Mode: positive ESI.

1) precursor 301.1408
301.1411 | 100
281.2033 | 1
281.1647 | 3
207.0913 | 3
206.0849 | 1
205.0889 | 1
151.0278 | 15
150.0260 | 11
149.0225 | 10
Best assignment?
Composition C16H22NaO4+; not identified further. Elutes at 7.7 min.

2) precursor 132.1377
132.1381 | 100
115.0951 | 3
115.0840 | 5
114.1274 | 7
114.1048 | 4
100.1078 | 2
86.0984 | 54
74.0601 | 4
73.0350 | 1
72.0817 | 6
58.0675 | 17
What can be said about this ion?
Ion formula probably C7H18NO+. The call may need more than this one scan. Elutes at 7.8 min.

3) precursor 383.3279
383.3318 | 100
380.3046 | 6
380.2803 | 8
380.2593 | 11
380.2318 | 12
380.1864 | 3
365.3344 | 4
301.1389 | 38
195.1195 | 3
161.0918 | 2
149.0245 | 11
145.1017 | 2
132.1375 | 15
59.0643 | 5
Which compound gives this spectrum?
Small ions: 161.0918 C6H13N2O3+, 145.1017 C11H13+, 132.1375 C7H18NO+. Elutes at 7.8 min.

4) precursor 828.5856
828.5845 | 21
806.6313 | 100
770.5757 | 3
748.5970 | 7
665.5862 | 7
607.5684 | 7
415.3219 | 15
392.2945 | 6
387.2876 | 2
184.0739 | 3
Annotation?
Ion formula probably C47H84NNaO7P+. Another ion of the same compound would help confirm this. Much of the strong signal is not assigned to this ion. Elutes at 7.8 min.

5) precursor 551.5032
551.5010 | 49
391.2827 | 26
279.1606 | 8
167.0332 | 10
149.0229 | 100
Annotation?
Ion formula probably C35H67O4+. Another ion of the same compound would help confirm this. Elutes at 7.8 min.

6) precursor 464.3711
464.3750 | 30 C28H50NO4+ (precursor)
313.3638 | 8
313.2701 | 5
313.2589 | 3
313.2368 | 6 C18H33O4+
313.1636 | 6
313.1421 | 16
302.1429 | 3
205.0918 | 17
205.0799 | 4
149.0229 | 100 C8H5O3+
74.0976 | 61
Identity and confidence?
Ion formula probably C28H50NO4+. Elutes at 8.0 min.

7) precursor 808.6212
808.6221 | 100 C47H87NO7P+ (precursor)
776.6506 | 78
776.5458 | 8
752.5593 | 34 C43H79NO7P+ loss of C4H8
721.5045 | 16
720.5540 | 10
703.5961 | 16 C41H84O6P+
667.6002 | 8 C45H79O3+
667.5259 | 18 C39H74NO5P+•
579.5339 | 28 C37H71O4+
417.3354 | 20 C27H45O3+
392.2918 | 23 C20H43NO4P+
361.2737 | 14 C23H37O3+
184.0732 | 13 C5H15NO4P+
Best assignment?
Ion formula probably C47H87NO7P+. Likely class: Glycerophospholipids. Elutes at 8.0 min.

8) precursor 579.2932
579.2903 | 9 C32H44NaO8+ (precursor)
540.5349 | 81
413.2671 | 57
341.3044 | 3
311.2953 | 10 C20H39O2+
301.1408 | 100 C16H22NaO4+
284.2953 | 3
283.2642 | 2
256.2644 | 9
Annotation?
Composition C32H44NaO8+; not identified further. This scan alone may not settle the call. Elutes at 8.1 min.

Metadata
Species: Mus musculus
Time: 1 year old
Material: retinal tissue
Genotype: Abca1/Abcg1 double knockout, rod specific
Project: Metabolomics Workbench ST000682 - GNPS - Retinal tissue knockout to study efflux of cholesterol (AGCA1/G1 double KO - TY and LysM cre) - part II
Tags: Metabolomics Workbench, ST000682, MS analysis
Repository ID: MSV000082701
